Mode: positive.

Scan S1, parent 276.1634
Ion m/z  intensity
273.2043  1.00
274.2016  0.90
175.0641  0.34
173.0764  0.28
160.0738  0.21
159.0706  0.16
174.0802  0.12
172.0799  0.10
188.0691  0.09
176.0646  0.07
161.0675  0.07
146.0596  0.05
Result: Best ion formula, uncertain: C16H22NO3+. A better scan would help confirm this. Some main peaks are unassigned, so the spectrum may be mixed. Retention time: 4.6 min.

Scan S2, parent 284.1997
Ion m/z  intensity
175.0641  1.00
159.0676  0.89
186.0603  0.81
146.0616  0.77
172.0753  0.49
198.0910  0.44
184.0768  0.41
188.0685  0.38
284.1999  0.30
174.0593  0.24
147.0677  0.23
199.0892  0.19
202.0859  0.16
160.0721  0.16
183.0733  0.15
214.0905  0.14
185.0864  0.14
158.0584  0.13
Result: Probably not a sample metabolite as such: calcium adduct ion, CaC13H30N3O+. Estimated probability 0.91. Retention time: 4.6 min.

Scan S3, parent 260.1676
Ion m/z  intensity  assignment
260.1657  1.00  precursor
175.0636  0.45
188.0711  0.13  C11H10NO2+ (loss of C5H12)
186.0582  0.08
258.1494  0.07
146.0602  0.05  C9H8NO+
162.0580  0.04
160.0718  0.04
176.0651  0.03
103.0526  0.03  C8H7+
116.0628  0.03
174.0865  0.03
200.0644  0.03
187.0618  0.02
147.0691  0.02
184.0789  0.02
Result: Likely formula C16H21NO2 ([M+H]+, ion C16H22NO2+). Estimated probability 0.72. Retention time: 4.6 min.
Candidates for C16H21NO2 [M+H]+, with the chance of each: 2-heptyl-3-hydroxy-4(1H)-Quinolone, CCCCCCCc1nc2ccccc2c(O)c1O 23%; something else 77%

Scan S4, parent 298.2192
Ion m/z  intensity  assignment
298.2172  1.00  precursor
172.0770  0.58  C11H10NO+
159.0683  0.39
158.0608  0.08  C10H8NO+
160.0690  0.07
296.2009  0.07
173.0838  0.05
202.0798  0.05
174.0572  0.04
210.0911  0.04
211.1052  0.04
186.0917  0.04  C12H12NO+
184.0762  0.04  C12H10NO+
175.0598  0.03
198.0938  0.03
183.0759  0.03
212.0999  0.03
199.1062  0.03
Result: [M+H]+ of C20H27NO; a weak lead is CCCCCCCCC=CCc1cc(=O)c2ccccc2[nH]1 or something close to it. Class: Quinolines and derivatives. Estimated probability 0.64. Retention time: 4.6 min.
Candidates for C20H27NO [M+H]+, with the chance of each: CCCCCCCCC=CCc1cc(=O)c2ccccc2[nH]1 50%; 2-[(E)-dec-1-enyl]-1-methylquinolin-4-one, CCCCCCCCC=Cc1cc(=O)c2ccccc2n1C 6%; 2-octyl-1-prop-1-enylquinolin-4-one, CC=Cn1c(CCCCCCCC)cc(=O)c2ccccc21 4%; something else 40%

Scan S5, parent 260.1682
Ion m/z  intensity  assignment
260.1650  1.00  precursor
175.0637  0.37
186.0562  0.13
147.0697  0.08
258.1527  0.05
162.0536  0.05  C9H8NO2+ (loss of C7H14)
176.0686  0.04
146.0635  0.04
188.0694  0.04  C11H10NO2+ (loss of C5H12)
159.0681  0.03
187.0582  0.03
172.0741  0.02  C11H10NO+ (loss of C5H12O)
130.0643  0.02  C9H8N+
200.0690  0.02
174.0504  0.02
Result: Likely formula C16H21NO2 ([M+H]+, ion C16H22NO2+). Estimated probability 0.72. Retention time: 4.4 min.
Candidates for C16H21NO2 [M+H]+, with the chance of each: 2-heptyl-3-hydroxy-4(1H)-Quinolone, CCCCCCCc1nc2ccccc2c(O)c1O 23%; something else 77%

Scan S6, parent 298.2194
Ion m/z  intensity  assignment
298.2190  1.00  precursor
159.0675  0.86
172.0771  0.40  C11H10NO+
184.0817  0.15
198.0948  0.14
158.0587  0.14  C10H8NO+
296.2030  0.14
211.0972  0.12
174.0521  0.12
173.0770  0.10
120.0517  0.09
175.0599  0.09
160.0661  0.08
252.0243  0.08
183.0598  0.07
196.0725  0.07
188.0696  0.06
185.0833  0.05
Result: Likely formula C20H27NO ([M+H]+, ion C20H28NO+). Class: Quinolines and derivatives. A better scan would help confirm this. Estimated probability 0.78. Retention time: 4.4 min.
Candidates for C20H27NO [M+H]+, with the chance of each: CCCCC=CCCCCCc1cc(=O)c2ccccc2[nH]1 (in silico) 6%; 3-ethyl-2-non-1-enyl-1H-quinolin-4-one, CCCCCCCC=Cc1[nH]c2ccccc2c(=O)c1CC 4%; something else 90%

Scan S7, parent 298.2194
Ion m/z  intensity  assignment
298.2177  1.00  precursor
159.0675  0.38
172.0762  0.29  C11H10NO+
296.2040  0.12
160.0738  0.11
198.0945  0.08
199.0989  0.08
186.0874  0.07
184.0763  0.06  C12H10NO+
162.0533  0.06
173.0796  0.05
188.0723  0.04
212.1111  0.03
174.0878  0.03
175.0593  0.03
256.1761  0.02
230.9314  0.02
145.0718  0.02
Result: [M+H]+ of C20H27NO; a weak lead is CCCCCCCCC=CCc1cc(=O)c2ccccc2[nH]1 or something close to it. Class: Quinolines and derivatives. Estimated probability 0.64. Retention time: 4.6 min.
Candidates for C20H27NO [M+H]+, with the chance of each: CCCCCCCCC=CCc1cc(=O)c2ccccc2[nH]1 50%; 2-[(E)-dec-1-enyl]-1-methylquinolin-4-one, CCCCCCCCC=Cc1cc(=O)c2ccccc2n1C 6%; 2-octyl-1-prop-1-enylquinolin-4-one, CC=Cn1c(CCCCCCCC)cc(=O)c2ccccc21 4%; something else 40%

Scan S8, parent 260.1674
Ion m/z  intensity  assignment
260.1637  1.00  precursor
175.0625  0.42
186.0576  0.14
146.0593  0.12  C9H8NO+
188.0730  0.09
159.0649  0.07
147.0676  0.06
162.0560  0.05  C9H8NO2+ (loss of C7H14)
200.0760  0.05
177.0727  0.05
172.0807  0.03
176.0700  0.03  C10H10NO2+ (loss of C6H12)
116.0558  0.03
189.0652  0.03
119.0689  0.03
161.1041  0.03
137.0615  0.03  C8H9O2+
105.0354  0.02
Result: Best ion formula, uncertain: C16H22NO2+. A better scan would help confirm this. Estimated probability 0.80. Retention time: 4.6 min.

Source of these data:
Organism or sample type: Pseudomonas aeruginosa
MS platform: microTOF LC
Preparation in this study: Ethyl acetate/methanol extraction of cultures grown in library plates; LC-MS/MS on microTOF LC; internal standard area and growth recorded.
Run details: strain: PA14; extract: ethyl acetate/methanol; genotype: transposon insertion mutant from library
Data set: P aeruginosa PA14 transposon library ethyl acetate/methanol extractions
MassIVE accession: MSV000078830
